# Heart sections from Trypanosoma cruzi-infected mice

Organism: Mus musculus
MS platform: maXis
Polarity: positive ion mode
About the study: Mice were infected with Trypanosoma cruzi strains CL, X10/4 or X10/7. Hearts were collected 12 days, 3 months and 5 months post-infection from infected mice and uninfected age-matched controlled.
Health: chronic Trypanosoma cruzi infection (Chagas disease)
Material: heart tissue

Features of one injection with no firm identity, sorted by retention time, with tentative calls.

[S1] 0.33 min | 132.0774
strong (>30%): 90.055 [C3H8NO2+ (CH2N2 lost)] 132.078 [precursor]
medium (5-30%): 87.056 [C3H7N2O+ (CH3NO lost)] 87.079 114.066 [C4H8N3O+ (H2O lost)]
weak (<5%): 86.070 86.096 91.058 115.050
[M+H]+ of C4H9N3O2; best candidate, uncertain: Creatine, CN(CC(=O)O)C(=N)N. A better scan would help confirm this. Estimated probability 0.61.
Candidates for C4H9N3O2 [M+H]+, with the chance of each: Creatine, CN(CC(=O)O)C(=N)N 0.61 | something else 0.39

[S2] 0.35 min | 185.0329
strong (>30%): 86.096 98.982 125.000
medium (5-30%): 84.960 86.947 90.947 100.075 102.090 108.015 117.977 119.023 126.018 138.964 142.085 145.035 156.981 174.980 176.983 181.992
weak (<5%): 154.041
Best ion formula, uncertain: C5H10KN2O3+. Another ion of the same compound would help confirm this.

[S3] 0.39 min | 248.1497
strong (>30%): 85.028 [C4H5O2+]
medium (5-30%): 103.040 [C4H7O3+] 118.086 [C5H12NO2+] 123.055 126.022 248.149 [precursor]
weak (<5%): 79.030 84.078 85.001 90.054 91.062 104.038 108.012 114.010 117.079 117.106 118.127 123.032 124.039 129.076 131.020 132.077 134.057 138.961 144.107 145.051 151.050 156.971 157.976 163.967 168.010 171.067 184.010 189.069 196.034 203.037
A weak lead: CAR 4:0;O, C11H21NO5, [M+H]+. Estimated probability 0.56.
